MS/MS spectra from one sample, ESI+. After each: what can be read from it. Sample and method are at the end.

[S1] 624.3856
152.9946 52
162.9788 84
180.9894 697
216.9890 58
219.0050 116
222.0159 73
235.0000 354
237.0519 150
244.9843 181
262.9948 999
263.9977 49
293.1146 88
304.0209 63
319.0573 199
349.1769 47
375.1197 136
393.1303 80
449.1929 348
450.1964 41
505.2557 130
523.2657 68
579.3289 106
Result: Best ion formula, uncertain: C30H59NO10P+. (p = 0.67). RT 493 s.
Peaks: 152.9946 C3H6O5P+; 162.9788 C4H4O5P+; 180.9894 C4H6O6P+; 216.9890 C7H6O6P+; 219.0050 C7H8O6P+; 222.0159 C6H9NO6P+; 235.0000 C7H8O7P+; 237.0519 C8H14O6P+; 244.9843 C8H6O7P+; 262.9948 C8H8O8P+; 293.1146 C12H22O6P+; 319.0573 C12H16O8P+; 349.1769 C16H30O6P+; 523.2657 C24H44O10P+; 579.3289 C28H52O10P+

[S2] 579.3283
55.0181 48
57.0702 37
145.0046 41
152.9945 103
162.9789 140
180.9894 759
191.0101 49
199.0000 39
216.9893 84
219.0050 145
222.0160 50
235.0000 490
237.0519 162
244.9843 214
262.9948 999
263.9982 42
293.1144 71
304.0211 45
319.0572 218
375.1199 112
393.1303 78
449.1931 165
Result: Best ion formula, uncertain: C28H52O10P+. (p = 0.67). RT 493 s.
Peaks: 55.0181 C3H3O+; 145.0046 C5H6O3P+; 152.9945 C3H6O5P+; 162.9789 C4H4O5P+; 180.9894 C4H6O6P+; 191.0101 C6H8O5P+; 216.9893 C7H6O6P+; 219.0050 C7H8O6P+; 235.0000 C7H8O7P+; 237.0519 C8H14O6P+; 244.9843 C8H6O7P+; 262.9948 C8H8O8P+; 293.1144 C12H22O6P+; 393.1303 C16H26O9P+; 449.1931 C20H34O9P+

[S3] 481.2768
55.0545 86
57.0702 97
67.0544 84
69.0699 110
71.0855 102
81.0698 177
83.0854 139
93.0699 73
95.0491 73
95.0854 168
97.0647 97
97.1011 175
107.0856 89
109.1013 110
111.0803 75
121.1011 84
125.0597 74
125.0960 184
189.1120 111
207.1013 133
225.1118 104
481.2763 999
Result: C24H42NaO8+; most likely C24H42O8 as [M+Na]+. No structure assigned. Class: Carboxylic acids and derivatives. This ion alone may not settle the call. (p = 0.89). RT 494 s.
Peaks: 55.0545 C4H7+; 57.0702 C4H9+; 67.0544 C5H7+; 69.0699 C5H9+; 71.0855 C5H11+; 81.0698 C6H9+; 83.0854 C6H11+; 93.0699 C7H9+; 95.0491 C6H7O+; 95.0854 C7H11+; 97.0647 C6H9O+; 97.1011 C7H13+; 107.0856 C8H11+; 109.1013 C8H13+; 111.0803 C7H11O+; 125.0597 C7H9O2+; 189.1120 C9H17O4+; 207.1013 C12H15O3+; 225.1118 C12H17O4+; 481.2763 C24H42NaO8+ precursor

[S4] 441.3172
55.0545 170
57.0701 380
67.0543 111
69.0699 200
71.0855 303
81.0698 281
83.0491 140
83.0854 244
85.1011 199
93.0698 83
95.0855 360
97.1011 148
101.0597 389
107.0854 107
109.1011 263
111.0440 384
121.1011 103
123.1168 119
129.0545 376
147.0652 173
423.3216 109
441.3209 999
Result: Fragments with one fitting formula: 147.0652 C6H11O4+, 129.0545 C6H9O3+, 123.1168 C9H15+, 111.0440 C6H7O2+, 109.1011 C8H13+, 107.0854 C8H11+, 101.0597 C5H9O2+, 97.1011 C7H13+, 95.0855 C7H11+, 93.0698 C7H9+, 85.1011 C6H13+, 83.0854 C6H11+, 83.0491 C5H7O+, 81.0698 C6H9+, 71.0855 C5H11+, 69.0699 C5H9+, 67.0543 C5H7+, 57.0701 C4H9+, 55.0545 C4H7+. RT 494 s.

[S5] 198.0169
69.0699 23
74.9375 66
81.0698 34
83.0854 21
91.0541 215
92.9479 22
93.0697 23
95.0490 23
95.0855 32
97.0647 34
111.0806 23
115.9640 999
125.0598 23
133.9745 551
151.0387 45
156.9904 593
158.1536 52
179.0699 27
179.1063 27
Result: Unknown. RT 493 s.

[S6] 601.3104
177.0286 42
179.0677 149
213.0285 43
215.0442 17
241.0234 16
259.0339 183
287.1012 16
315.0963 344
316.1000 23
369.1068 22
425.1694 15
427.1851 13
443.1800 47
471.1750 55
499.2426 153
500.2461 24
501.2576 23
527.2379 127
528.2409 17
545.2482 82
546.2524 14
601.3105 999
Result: C28H51NaO10P+; most likely C28H51O10P as [M+Na]+. No structure assigned. (p = 0.84). RT 493 s.
Peaks: 177.0286 C4H11NaO4P+; 179.0677 C8H12NaO3+; 213.0285 C7H11NaO4P+; 215.0442 C7H13NaO4P+; 241.0234 C8H11NaO5P+; 259.0339 C8H13NaO6P+; 287.1012 C11H21NaO5P+; 315.0963 C12H21NaO6P+; 369.1068 C15H23NaO7P+; 425.1694 C19H31NaO7P+; 443.1800 C19H33NaO8P+; 471.1750 C20H33NaO9P+; 499.2426 C23H41NaO8P+; 501.2576 C23H43NaO8P+; 527.2379 C24H41NaO9P+; 545.2482 C24H43NaO10P+; 601.3105 C28H51NaO10P+ precursor

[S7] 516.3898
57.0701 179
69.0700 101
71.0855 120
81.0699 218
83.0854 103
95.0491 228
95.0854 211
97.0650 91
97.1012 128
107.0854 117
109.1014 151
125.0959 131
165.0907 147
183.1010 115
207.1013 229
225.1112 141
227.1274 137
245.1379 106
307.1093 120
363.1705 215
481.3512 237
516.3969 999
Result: Best ion formula, uncertain: C28H54NO7+. (p = 0.56). RT 495 s.
Peaks: 57.0701 C4H9+; 69.0700 C5H9+; 71.0855 C5H11+; 81.0699 C6H9+; 83.0854 C6H11+; 95.0491 C6H7O+; 95.0854 C7H11+; 97.0650 C6H9O+; 97.1012 C7H13+; 107.0854 C8H11+; 109.1014 C8H13+; 165.0907 C10H13O2+; 183.1010 C10H15O3+; 207.1013 C12H15O3+; 225.1112 C12H17O4+; 227.1274 C12H19O4+; 245.1379 C12H21O5+; 481.3512 C28H49O6+

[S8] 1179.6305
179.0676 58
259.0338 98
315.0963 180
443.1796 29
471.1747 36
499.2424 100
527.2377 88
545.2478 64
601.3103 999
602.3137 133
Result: Ion formula C56H102NaO20P2+; adduct and structure open. This ion alone may not settle the call. Some main peaks are unassigned, so the spectrum may be mixed. RT 494 s.

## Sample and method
Source given for the study: built environment
Instrument: Q Exactive
Material: linoleum surface swab
Setting: office building
Method: C18 positive ESI Q Exactive Plus
Surface location: door_handle_labOrOffice
Extract: 50% ethanol
Title: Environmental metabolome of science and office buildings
